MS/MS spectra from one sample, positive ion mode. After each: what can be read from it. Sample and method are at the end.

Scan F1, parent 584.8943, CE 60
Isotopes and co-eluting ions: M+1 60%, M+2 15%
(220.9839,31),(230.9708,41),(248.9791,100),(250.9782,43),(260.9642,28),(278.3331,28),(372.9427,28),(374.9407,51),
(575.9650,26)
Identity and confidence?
Reads as inorganic or metal-containing ion. (p = 0.65). RT 1.1 min.

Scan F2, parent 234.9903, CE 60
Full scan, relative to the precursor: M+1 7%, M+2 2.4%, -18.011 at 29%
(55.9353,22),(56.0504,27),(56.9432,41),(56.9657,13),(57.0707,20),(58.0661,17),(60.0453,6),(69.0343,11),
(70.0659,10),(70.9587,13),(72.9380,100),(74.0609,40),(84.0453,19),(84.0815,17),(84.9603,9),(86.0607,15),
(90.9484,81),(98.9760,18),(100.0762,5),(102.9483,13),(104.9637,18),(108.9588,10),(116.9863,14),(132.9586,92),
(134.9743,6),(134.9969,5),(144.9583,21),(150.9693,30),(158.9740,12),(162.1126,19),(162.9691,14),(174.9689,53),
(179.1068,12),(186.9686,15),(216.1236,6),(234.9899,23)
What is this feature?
Reads as inorganic or metal-containing ion. (p = 0.80). RT 1.4 min.

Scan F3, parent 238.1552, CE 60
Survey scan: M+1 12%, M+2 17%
(56.9656,5),(57.9358,6),(58.0660,100) <C3H8N+>,(72.0817,40) <C4H10N+>,(72.9378,8),(84.0818,5) <C5H10N+>,(84.9606,9),(101.1079,6) <C5H13N2+>,
(132.0808,10) <C9H10N+>,(150.0551,21) <C8H8NO2+ loss of C4H12N2>
Best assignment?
Ion C12H20N3O2+, likely [M+H]+ of C12H19N3O2; structure open. A better scan would help confirm this. (p = 0.92). RT 1.8 min.

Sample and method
Instrument: Thermo Q Exactive Orbitrap
Run type: pooled QC
Sample: duration: 2 weeks; chromatography: Reversed phase; ACQUITY UPLC HSS T3 (100 x 2.1mm, 1.8um); material: Feces
Title: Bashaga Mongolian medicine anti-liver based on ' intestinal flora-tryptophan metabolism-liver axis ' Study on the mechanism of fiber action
